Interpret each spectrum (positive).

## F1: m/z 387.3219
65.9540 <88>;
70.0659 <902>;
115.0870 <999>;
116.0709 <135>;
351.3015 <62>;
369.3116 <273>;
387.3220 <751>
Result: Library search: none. Formula: undetermined. It comes off at 247 s.

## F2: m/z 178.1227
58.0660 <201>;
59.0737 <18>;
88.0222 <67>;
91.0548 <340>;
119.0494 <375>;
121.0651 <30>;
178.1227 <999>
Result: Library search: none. Formula: undetermined. It comes off at 249 s.

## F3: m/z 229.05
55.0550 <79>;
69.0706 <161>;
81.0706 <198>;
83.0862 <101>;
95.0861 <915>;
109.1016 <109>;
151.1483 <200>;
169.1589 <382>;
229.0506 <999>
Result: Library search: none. Formula: undetermined. It comes off at 251 s.

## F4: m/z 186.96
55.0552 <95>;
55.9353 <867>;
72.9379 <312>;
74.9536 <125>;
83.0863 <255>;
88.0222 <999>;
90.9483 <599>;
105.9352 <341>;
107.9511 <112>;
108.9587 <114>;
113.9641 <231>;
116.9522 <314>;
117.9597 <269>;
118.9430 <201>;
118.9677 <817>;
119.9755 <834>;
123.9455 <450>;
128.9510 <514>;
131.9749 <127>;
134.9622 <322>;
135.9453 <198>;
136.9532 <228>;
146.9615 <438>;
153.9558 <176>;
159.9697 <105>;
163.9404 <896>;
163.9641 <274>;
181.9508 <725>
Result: Likely inorganic or metal-containing ion. It comes off at 251 s.

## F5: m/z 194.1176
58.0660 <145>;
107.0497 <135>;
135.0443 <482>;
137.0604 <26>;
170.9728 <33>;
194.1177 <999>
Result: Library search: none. Formula: undetermined. It comes off at 255 s.

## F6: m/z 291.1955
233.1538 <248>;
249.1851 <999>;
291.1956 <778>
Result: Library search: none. Formula: undetermined. It comes off at 258 s.

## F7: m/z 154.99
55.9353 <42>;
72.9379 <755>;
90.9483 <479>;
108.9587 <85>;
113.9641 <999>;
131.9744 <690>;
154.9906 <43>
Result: Likely inorganic or metal-containing ion. It comes off at 261 s.

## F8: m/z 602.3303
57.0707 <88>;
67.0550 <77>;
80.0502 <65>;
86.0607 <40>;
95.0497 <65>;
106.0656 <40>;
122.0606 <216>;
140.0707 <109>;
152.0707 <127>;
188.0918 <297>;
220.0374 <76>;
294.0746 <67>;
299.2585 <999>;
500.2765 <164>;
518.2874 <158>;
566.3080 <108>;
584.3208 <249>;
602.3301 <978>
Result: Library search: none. Formula: undetermined. It comes off at 263 s.

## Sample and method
Organism: Alternaria tenuissima
MS platform: Q Exactive Plus
Study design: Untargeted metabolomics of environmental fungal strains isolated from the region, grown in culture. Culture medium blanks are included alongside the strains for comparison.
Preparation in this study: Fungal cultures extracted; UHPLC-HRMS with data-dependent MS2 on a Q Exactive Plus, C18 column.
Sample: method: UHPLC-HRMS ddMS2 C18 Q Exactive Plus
Study: environmental fungi dataset 01
